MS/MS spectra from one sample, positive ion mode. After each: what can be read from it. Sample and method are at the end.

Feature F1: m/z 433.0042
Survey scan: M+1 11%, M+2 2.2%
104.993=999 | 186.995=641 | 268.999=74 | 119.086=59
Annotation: Reads as salt cluster ion (C10H15O10Na6+). RT = 0.6 min

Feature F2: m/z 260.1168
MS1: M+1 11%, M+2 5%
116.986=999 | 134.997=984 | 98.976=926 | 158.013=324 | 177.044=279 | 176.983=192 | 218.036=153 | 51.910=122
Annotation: Reads as calcium adduct ion (CaC10H22NO4+). RT = 0.7 min

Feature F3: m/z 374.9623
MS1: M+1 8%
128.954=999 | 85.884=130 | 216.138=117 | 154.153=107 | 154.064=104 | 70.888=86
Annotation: Reads as inorganic or metal-containing ion. RT = 0.6 min

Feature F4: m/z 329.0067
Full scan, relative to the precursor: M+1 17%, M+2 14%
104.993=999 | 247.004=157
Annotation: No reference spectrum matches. Candidate ion formulas, none certain: C11H9N2O8S+ (60% of fragment height). RT = 0.6 min

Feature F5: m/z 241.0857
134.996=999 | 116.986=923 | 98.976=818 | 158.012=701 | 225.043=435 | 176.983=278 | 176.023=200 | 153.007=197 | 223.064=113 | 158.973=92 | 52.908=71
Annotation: Reads as calcium adduct ion (CaC9H17N2O3+). The spectrum may be mixed. RT = 0.6 min

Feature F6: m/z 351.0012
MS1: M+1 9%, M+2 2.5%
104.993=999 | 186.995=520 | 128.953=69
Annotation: Reads as salt cluster ion (C8H12O8Na5+). RT = 0.6 min

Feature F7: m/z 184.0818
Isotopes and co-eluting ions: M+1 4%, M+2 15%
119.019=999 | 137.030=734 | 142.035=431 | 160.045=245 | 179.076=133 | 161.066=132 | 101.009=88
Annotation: Reads as magnesium adduct ion (MgC7H14NO3+). RT = 0.6 min

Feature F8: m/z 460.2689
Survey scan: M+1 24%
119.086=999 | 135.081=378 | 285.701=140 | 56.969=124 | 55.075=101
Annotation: Best ion formula, uncertain: C26H38NO6+. A better scan would help confirm this. RT = 0.6 min.
Fragment ions: 135.081 C9H11O+ | 119.086 C9H11+

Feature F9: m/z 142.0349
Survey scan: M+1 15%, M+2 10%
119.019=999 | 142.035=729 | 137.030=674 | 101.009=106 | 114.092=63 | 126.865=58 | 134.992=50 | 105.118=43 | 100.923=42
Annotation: Reads as magnesium adduct ion (MgC4H8NO3+). RT = 0.6 min

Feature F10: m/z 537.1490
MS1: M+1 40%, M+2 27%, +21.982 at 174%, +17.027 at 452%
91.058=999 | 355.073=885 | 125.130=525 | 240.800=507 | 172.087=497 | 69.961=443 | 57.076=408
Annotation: Reads as siloxane background ion. A better scan would help confirm this. RT = 0.6 min

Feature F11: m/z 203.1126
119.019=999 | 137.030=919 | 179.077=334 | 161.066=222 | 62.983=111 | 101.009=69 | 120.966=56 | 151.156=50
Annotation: Reads as magnesium adduct ion (MgC8H19O4+). The spectrum may be mixed. RT = 0.6 min

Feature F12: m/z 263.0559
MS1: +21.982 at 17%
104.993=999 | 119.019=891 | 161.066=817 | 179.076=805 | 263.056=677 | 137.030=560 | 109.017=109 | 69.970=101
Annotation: Reads as inorganic or metal-containing ion. A better scan would help confirm this. RT = 0.6 min

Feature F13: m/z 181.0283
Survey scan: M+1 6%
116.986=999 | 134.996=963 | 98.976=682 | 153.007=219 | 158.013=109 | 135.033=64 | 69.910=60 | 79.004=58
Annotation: Reads as calcium adduct ion (CaC9H10Na+). RT = 0.6 min

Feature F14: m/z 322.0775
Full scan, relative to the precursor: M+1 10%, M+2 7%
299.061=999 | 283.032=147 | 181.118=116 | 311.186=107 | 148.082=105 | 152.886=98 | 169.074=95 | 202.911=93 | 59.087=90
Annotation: Reads as siloxane background ion. RT = 0.6 min

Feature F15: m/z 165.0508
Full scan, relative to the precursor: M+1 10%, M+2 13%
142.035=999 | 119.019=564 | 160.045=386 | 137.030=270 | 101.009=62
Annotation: Reads as magnesium adduct ion (MgC6H9N2O2+). RT = 0.6 min

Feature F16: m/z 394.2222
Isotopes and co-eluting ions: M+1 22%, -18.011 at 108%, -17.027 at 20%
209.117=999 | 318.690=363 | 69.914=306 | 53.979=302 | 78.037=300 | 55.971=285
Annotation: Best ion formula, uncertain: C21H32NO6+. Some main peaks are unassigned, so the spectrum may be mixed. RT = 0.6 min

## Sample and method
Species: Homo sapiens
Mass spectrometer: Thermo Scientific Q Exactive Orbitrap
Sample: time: run-in end (before transplantation); clinical group: secondary progressive multiple sclerosis; material: cerebrospinal fluid; method: lipidomics positive mode; treatment: intracerebroventricular transplantation of allogeneic neural stem cells; time group: REND
Title: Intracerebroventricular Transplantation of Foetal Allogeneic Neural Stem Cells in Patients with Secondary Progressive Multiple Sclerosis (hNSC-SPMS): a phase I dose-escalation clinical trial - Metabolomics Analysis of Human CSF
